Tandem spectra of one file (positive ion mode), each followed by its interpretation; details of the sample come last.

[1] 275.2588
57.071 46 C4H9+
71.086 46 C5H11+
85.102 40 C6H13+ (C10H22O3 lost)
89.060 100
107.071 61 C4H11O3+ (C12H24 lost)
142.878 19
Call: [M+H]+ of C16H34O3; probably 2-(2-dodecoxyethoxy)ethanol, CCCCCCCCCCCCOCCOCCO or a near isomer. Class: Organooxygen compounds. Collision energy 30.
Ranked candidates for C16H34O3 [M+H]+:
2-(2-dodecoxyethoxy)ethanol, CCCCCCCCCCCCOCCOCCO: 0.76
none of these: 0.24

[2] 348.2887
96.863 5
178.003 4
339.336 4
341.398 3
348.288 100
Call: Ion formula C20H39NNaO2+; adduct and structure open. Another ion of the same compound would help confirm this. Collision energy 30.

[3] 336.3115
57.071 39 C4H9+
59.050 5 C3H7O+
59.938 4
59.968 10
69.071 8 C5H9+
71.086 38 C5H11+
81.071 9 C6H9+
83.086 9 C6H11+
85.102 37 C6H13+
89.061 100
95.086 7 C7H11+
96.864 12
97.102 8 C7H13+
99.032 4
99.118 4 C7H15+
107.071 6 C4H11O3+
109.102 8 C8H13+
111.118 5 C8H15+
116.053 7
123.118 5 C9H15+
133.086 21
151.097 34 C6H15O4+ (C12H27N lost)
195.961 4
200.863 10
222.111 4
310.886 4
319.299 4
331.687 4
Call: [M+NH4]+ of C18H38O4; probably Triethylene Glycol Monododecyl Ether, CCCCCCCCCCCCOCCOCCOCCO or a near isomer. Class: Organooxygen compounds. Collision energy 30.
Ranked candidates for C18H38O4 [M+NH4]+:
Triethylene Glycol Monododecyl Ether, CCCCCCCCCCCCOCCOCCOCCO: 0.75
2-[2-[2-(10-methylundecoxy)ethoxy]ethoxy]ethanol, CC(C)CCCCCCCCCOCCOCCOCCO: 0.03
none of these: 0.22

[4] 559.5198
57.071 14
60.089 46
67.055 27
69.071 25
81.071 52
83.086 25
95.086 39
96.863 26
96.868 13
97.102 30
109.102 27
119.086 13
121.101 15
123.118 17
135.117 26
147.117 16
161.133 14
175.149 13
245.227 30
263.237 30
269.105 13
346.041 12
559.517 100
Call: Fragments with one fitting formula: 161.133 C12H17+, 135.117 C10H15+, 123.118 C9H15+, 121.101 C9H13+, 119.086 C9H11+, 109.102 C8H13+, 97.102 C7H13+, 95.086 C7H11+, 83.086 C6H11+, 81.071 C6H9+, 69.071 C5H9+. Collision energy 30.

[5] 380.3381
57.071 45 C4H9+
59.050 21 C3H7O+
67.975 4
71.086 64 C5H11+
73.066 8 C4H9O+
85.102 58 C6H13+
89.060 100
90.977 5
96.865 11
99.117 7 C7H15+
107.071 9 C4H11O3+
107.119 3
107.967 7
110.860 4
117.092 4 C6H13O2+
133.086 47
151.097 9 C6H15O4+
168.171 4
171.152 4
177.112 7
184.891 4
185.133 4
185.890 4
195.123 18 C8H19O5+ (C12H27N lost)
209.848 4
217.996 4
249.028 4
313.011 4
Call: [M+NH4]+ of C20H42O5; probably 3,6,9,12-Tetraoxatetracosan-1-ol, CCCCCCCCCCCCOCCOCCOCCOCCO or a near isomer. Class: Organooxygen compounds. Collision energy 30.
Ranked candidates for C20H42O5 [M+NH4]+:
3,6,9,12-Tetraoxatetracosan-1-ol, CCCCCCCCCCCCOCCOCCOCCOCCO: 0.77
2-[2-[2-[2-(5-methylundecoxy)ethoxy]ethoxy]ethoxy]ethanol, CCCCCCC(C)CCCCOCCOCCOCCOCCO: 0.05
none of these: 0.18

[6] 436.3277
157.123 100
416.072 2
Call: Fragments with one fitting formula: 157.123 C9H17O2+. Candidate ion formulas, none certain: C22H46NO7+, score 0.22. Collision energy 30.

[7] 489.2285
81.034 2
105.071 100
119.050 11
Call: Candidate ion formulas, none certain: C30H33O6+, score 0.86. If C30H33O6+: fragments: 119.050 C8H7O+, 105.071 C8H9+. Collision energy 30.

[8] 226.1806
58.000 7
67.055 25 C5H7+ (C8H17NO2 lost)
69.071 15 C5H9+ (C8H15NO2 lost)
79.055 8 C6H7+ (C7H17NO2 lost)
81.071 35 C6H9+ (C7H15NO2 lost)
90.977 100
93.070 12 C7H9+ (C6H15NO2 lost)
95.086 41 C7H11+ (C6H13NO2 lost)
96.880 8
97.065 9 C6H9O+ (C7H15NO lost)
104.979 7
105.070 7 C8H9+ (C5H15NO2 lost)
107.086 30 C8H11+ (C5H13NO2 lost)
117.071 9 C9H9+ (C4H15NO2 lost)
121.102 13 C9H13+ (C4H11NO2 lost)
131.086 20 C10H11+ (C3H13NO2 lost)
133.102 7 C10H13+ (C3H11NO2 lost)
147.118 8 C11H15+ (C2H9NO2 lost)
149.133 13 C11H17+ (C2H7NO2 lost)
163.149 15 C12H19+ (CH5NO2 lost)
173.133 35 C13H17+ (2 H2O + NH3 lost)
209.154 9 C13H21O2+ (NH3 lost)
Call: Ion formula C13H24NO2+; adduct and structure open. Collision energy 30.

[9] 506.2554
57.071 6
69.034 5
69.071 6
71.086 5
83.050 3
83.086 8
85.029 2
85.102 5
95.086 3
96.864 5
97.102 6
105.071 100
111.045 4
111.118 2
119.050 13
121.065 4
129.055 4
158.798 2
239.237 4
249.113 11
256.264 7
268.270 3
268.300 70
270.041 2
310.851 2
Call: Fragments with one fitting formula: 105.071 C8H9+, 97.102 C7H13+, 85.102 C6H13+, 83.086 C6H11+, 69.034 C4H5O+. Collision energy 30.

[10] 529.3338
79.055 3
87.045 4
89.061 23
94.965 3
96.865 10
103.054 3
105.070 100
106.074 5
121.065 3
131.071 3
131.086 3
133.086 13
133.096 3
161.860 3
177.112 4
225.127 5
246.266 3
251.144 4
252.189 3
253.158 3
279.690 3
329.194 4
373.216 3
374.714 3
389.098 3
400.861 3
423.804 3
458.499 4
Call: Fragments with one fitting formula: 133.086 C6H13O3+, 105.070 C8H9+, 89.061 C4H9O2+. Possible markers: 89.061 (polyethylene glycol unit). Collision energy 30.

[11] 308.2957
55.055 21 C4H7+
57.071 35 C4H9+
67.055 46 C5H7+
69.071 70 C5H9+
71.086 19 C5H11+
81.071 83 C6H9+
83.087 71 C6H11+
90.977 14
93.070 16 C7H9+
95.086 100 C7H11+
97.102 59 C7H13+
100.077 20 C5H10NO+
107.087 18 C8H11+
109.102 84 C8H13+ (C12H25NO lost)
111.117 27 C8H15+ (C12H23NO lost)
114.092 28 C6H12NO+ (C14H26 lost)
121.101 35 C9H13+ (C11H25NO lost)
123.118 17 C9H15+ (C11H23NO lost)
133.101 24 C10H13+ (C10H25NO lost)
135.117 31 C10H15+ (C10H23NO lost)
137.133 26 C10H17+ (C10H21NO lost)
147.117 20 C11H15+ (C9H23NO lost)
193.196 22 C14H25+ (C6H13NO lost)
273.258 56 C20H33+ (H2O + NH3 lost)
291.269 45 C20H35O+ (NH3 lost)
308.296 35 C20H38NO+ (precursor)
Call: A weak lead: FA 20:2 amide, C20H37NO, [M+H]+. Collision energy 30.

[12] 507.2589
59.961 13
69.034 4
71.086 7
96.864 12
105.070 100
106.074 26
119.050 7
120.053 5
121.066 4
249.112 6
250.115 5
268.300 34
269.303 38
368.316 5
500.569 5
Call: Fragments with one fitting formula: 105.070 C8H9+, 71.086 C5H11+. Collision energy 30.

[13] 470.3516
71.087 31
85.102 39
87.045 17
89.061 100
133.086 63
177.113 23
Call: Fragments with one fitting formula: 133.086 C6H13O3+, 89.061 C4H9O2+, 85.102 C6H13+. Possible markers: 133.086 (polyethylene glycol unit), 89.061 (polyethylene glycol unit). Collision energy 30.

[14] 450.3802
55.055 8 C4H7+
73.066 100 C4H9O+
91.055 5 C7H7+
145.123 4
Call: C24H52NO6+; most likely C24H48O6 as [M+NH4]+. No structure assigned. Collision energy 30.
Ranked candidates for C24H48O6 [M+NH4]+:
1,6,11,16,21,26-hexaoxacyclotriacontane, C1CCOCCCCOCCCCOCCCCOCCCCOCCCCOC1: 0.48
none of these: 0.52

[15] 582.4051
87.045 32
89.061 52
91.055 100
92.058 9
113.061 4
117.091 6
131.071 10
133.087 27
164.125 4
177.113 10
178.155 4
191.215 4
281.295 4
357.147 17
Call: Fragments with one fitting formula: 133.087 C6H13O3+, 131.071 C6H11O3+, 91.055 C7H7+, 89.061 C4H9O2+, 87.045 C4H7O2+. Possible markers: 133.087 (polyethylene glycol unit), 91.055 (benzyl or tropylium), 89.061 (polyethylene glycol unit). Collision energy 30.

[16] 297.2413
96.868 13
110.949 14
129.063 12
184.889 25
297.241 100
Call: Ion formula C16H34NaO3+; adduct and structure open. Another ion of the same compound would help confirm this. Collision energy 30.

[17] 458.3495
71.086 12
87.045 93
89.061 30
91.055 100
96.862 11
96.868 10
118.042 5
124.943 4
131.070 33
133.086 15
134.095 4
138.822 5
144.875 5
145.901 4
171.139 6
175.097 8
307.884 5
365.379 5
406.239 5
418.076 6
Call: Candidate ion formulas, none certain: C25H48NO6+, score 0.65. If C25H48NO6+: main product ions: 175.097 C8H15O4+, 171.139 C10H19O2+, 131.070 C6H11O3+, 91.055 C7H7+, 87.045 C4H7O2+, 71.086 C5H11+. Collision energy 30.

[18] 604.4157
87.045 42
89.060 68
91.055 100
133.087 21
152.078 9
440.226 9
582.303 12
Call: Fragments with one fitting formula: 133.087 C6H13O3+, 91.055 C7H7+, 89.060 C4H9O2+, 87.045 C4H7O2+. Possible markers: 133.087 (polyethylene glycol unit), 91.055 (benzyl or tropylium), 89.060 (polyethylene glycol unit). Collision energy 30.

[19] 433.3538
55.055 13 C4H7+
73.066 100 C4H9O+
Call: Ion formula probably C24H49O6+. Collision energy 30.
